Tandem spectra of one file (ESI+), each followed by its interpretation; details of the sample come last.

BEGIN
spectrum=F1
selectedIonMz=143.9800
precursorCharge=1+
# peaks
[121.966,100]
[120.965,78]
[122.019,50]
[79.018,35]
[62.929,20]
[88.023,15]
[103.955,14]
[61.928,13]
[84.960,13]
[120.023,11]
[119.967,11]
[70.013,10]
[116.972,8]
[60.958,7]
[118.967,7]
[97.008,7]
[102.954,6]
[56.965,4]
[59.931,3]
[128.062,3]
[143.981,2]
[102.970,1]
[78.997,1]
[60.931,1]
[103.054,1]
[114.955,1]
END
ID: Likely inorganic or metal-containing ion. Estimated probability 0.80. Eluted at 398 s.

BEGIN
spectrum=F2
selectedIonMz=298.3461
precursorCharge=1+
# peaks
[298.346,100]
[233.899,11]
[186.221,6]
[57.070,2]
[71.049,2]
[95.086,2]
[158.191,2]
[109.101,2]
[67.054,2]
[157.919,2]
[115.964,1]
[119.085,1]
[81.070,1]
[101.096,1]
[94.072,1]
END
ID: The ion is C20H44N+. This scan alone may not settle the call. Eluted at 395 s.

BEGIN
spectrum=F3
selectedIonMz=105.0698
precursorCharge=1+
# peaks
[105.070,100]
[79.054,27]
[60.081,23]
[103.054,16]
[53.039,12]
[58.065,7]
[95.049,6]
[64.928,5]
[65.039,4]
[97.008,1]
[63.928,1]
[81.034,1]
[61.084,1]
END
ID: The ion is C8H9+. Eluted at 392 s.

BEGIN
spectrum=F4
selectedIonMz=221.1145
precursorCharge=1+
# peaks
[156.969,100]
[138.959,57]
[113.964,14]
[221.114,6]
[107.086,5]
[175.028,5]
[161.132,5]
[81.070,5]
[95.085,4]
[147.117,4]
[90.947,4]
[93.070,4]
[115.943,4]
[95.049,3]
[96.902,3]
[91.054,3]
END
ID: Likely inorganic or metal-containing ion. This scan alone may not settle the call. Estimated probability 0.76. Eluted at 399 s.

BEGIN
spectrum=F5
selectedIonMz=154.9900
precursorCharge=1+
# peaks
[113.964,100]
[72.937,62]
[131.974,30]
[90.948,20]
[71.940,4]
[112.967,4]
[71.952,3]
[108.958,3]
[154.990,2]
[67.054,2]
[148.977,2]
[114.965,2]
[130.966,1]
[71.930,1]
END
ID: Likely inorganic or metal-containing ion. Estimated probability 0.80. Eluted at 390 s.

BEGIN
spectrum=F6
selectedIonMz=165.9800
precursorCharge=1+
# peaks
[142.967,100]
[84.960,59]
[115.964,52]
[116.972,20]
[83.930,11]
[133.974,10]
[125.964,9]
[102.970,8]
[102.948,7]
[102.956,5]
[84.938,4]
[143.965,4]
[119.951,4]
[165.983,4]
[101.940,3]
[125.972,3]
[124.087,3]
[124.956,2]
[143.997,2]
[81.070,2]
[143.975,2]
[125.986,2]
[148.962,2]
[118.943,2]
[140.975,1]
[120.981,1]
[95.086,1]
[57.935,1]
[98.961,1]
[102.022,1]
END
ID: Likely inorganic or metal-containing ion. Estimated probability 0.80. Eluted at 396 s.

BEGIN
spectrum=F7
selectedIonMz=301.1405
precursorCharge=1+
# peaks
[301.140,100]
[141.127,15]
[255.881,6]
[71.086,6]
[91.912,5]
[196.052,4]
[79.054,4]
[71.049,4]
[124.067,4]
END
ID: Best ion formula, uncertain: C16H22NaO4+. Estimated probability 0.63. Eluted at 403 s.
Peaks:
  m/z 71.049 C4H7O+
  m/z 71.086 C5H11+
  m/z 79.054 C6H7+
  m/z 141.127 C9H17O+ (loss of C7H5NaO3)
  m/z 301.140 C16H22NaO4+ precursor
Candidates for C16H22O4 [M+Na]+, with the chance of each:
  2-[4-(4-methoxyphenyl)-2,2-dimethyloxan-4-yl]acetic acid, COc1ccc(C2(CC(=O)O)CCOC(C)(C)C2)cc1: 0.11
  something else: 0.89

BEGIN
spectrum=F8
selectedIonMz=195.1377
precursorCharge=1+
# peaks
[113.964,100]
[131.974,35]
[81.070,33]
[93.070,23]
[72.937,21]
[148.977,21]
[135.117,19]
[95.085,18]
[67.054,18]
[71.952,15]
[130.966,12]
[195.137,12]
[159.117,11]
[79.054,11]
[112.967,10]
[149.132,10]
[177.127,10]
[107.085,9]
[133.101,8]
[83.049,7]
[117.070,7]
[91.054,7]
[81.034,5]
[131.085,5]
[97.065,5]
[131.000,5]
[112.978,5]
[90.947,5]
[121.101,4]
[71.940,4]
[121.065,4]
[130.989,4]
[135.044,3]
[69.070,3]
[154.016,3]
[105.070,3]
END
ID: Likely formula C12H18O2 ([M+H]+, ion C12H19O2+). Some main peaks are unassigned, so the spectrum may be mixed. Eluted at 388 s.

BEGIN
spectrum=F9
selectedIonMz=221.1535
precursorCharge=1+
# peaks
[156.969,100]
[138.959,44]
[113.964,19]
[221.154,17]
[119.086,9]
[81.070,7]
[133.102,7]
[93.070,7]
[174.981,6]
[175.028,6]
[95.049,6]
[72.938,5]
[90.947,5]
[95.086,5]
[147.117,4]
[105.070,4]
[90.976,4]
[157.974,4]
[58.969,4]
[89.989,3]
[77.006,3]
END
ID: Best ion formula, uncertain: C14H21O2+. Some main peaks are unassigned, so the spectrum may be mixed. Eluted at 396 s.

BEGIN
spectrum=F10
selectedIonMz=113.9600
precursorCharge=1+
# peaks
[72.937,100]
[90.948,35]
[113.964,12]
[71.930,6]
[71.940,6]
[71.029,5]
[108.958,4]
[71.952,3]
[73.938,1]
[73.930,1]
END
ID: Likely inorganic or metal-containing ion. Estimated probability 0.80. Eluted at 391 s.

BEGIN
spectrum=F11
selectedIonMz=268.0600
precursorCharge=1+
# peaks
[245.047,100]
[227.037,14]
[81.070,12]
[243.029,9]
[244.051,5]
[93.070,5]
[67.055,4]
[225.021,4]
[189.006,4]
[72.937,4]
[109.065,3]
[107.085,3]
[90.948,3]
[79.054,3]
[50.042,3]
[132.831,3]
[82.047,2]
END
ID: Low-mass fragments fit 81.070 C6H9+. Eluted at 389 s.

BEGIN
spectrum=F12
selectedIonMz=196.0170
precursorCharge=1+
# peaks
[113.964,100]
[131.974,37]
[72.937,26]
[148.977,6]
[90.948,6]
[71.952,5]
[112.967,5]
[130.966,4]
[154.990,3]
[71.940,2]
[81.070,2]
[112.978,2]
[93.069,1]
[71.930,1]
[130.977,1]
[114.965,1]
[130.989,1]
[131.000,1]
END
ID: Likely inorganic or metal-containing ion. Estimated probability 0.80. Eluted at 404 s.

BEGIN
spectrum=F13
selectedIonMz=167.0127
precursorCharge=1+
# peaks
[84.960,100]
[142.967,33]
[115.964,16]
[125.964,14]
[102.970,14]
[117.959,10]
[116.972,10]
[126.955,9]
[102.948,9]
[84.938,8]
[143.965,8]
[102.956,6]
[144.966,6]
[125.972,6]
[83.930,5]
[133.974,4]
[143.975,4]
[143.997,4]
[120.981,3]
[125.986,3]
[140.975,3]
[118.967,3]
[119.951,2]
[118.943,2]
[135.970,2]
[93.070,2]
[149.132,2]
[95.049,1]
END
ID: Likely inorganic or metal-containing ion. Estimated probability 0.80. Eluted at 404 s.

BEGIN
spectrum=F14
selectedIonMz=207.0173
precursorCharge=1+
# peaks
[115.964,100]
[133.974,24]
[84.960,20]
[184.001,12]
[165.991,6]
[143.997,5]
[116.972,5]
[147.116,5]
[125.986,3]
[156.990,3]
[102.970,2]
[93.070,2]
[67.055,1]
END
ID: Likely inorganic or metal-containing ion. Estimated probability 0.80. Eluted at 396 s.

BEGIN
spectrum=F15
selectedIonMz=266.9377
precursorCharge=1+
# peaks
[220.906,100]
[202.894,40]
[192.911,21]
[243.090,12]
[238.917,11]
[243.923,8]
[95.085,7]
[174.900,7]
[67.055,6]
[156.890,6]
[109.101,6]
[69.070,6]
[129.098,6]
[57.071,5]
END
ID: Likely inorganic or metal-containing ion. Estimated probability 0.80. Eluted at 400 s.

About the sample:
Organism or sample type: Mus musculus
Acquired on: Q Exactive
Run details: method: C18 reverse phase, positive ESI, Q Exactive; sex: female; extract: methanol-water (1:1)
Title: ABX 3D Mouse Plates 17-21
